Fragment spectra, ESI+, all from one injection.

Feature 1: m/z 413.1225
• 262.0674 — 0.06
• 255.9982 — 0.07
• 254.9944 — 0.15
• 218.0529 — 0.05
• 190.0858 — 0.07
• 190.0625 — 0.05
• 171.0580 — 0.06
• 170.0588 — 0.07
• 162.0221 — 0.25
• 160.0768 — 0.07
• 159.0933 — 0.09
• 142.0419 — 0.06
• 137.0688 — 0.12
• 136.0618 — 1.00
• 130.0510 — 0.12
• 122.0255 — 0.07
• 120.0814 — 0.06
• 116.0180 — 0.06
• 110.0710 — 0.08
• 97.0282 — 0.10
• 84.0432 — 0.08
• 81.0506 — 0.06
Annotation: Ion formula probably C15H21N6O6S+. Observed at 2.0 min.
Peak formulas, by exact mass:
  254.9944: C8H5N3O5S+•
  190.0858: C11H12NO2+
  171.0580: C7H11N2OS+
  162.0221: C5H8NO3S+
  136.0618: C5H6N5+
  120.0814: C8H10N+
  110.0710: C5H8N3+
  97.0282: C5H5O2+

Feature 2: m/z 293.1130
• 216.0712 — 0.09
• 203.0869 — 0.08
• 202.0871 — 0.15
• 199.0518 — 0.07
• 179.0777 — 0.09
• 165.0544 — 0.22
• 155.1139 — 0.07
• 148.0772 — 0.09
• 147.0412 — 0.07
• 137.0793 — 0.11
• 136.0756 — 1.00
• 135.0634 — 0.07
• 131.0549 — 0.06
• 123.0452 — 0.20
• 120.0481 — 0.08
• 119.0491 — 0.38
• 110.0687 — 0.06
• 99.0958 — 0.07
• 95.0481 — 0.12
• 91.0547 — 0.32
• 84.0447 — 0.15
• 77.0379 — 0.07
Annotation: Composition C14H17N2O5+; not identified further. Observed at 2.6 min.
Peak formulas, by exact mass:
  165.0544: C9H9O3+
  136.0756: C8H10NO+
  119.0491: C8H7O+
  95.0481: C6H7O+
  91.0547: C7H7+
  84.0447: C4H6NO+
  77.0379: C6H5+
Candidates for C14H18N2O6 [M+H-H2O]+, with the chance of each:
  Glutamyltyrosine, NC(CCC(=O)NC(Cc1ccc(O)cc1)C(=O)O)C(=O)O: 0.30
  alpha-Glutamyl-Tyrosine, NC(CCC(=O)O)C(=O)NC(Cc1ccc(O)cc1)C(=O)O: 0.05
  none of these: 0.65

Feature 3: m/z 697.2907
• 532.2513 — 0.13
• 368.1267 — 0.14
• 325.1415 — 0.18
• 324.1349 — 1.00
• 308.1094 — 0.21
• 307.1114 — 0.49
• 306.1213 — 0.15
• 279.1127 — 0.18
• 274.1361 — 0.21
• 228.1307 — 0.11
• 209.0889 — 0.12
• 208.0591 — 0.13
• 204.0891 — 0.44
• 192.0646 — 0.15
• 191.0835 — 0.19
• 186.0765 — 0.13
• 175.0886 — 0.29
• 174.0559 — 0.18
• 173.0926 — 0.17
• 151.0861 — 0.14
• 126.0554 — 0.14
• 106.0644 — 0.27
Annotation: Low-mass fragments fit 151.0861 C8H11N2O+, 126.0554 C6H8NO2+, 106.0644 C7H8N+. No formula scored well. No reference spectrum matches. Observed at 2.6 min.

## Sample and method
Source: Mus musculus
Mass spectrometer: maXis
Study design: Mouse fecal samples were collected longitudinally before and after antibiotic treatment, with mice gavaged with different bile acids. The design follows each mouse over time: pre-antibiotic, during treatment, and recovery.
Preparation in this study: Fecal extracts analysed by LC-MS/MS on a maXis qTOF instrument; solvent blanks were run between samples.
Material: feces
Treatment: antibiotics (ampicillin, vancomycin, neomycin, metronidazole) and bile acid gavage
Method: maXis qTOF, LC-MS/MS
Time: week 1
Dataset: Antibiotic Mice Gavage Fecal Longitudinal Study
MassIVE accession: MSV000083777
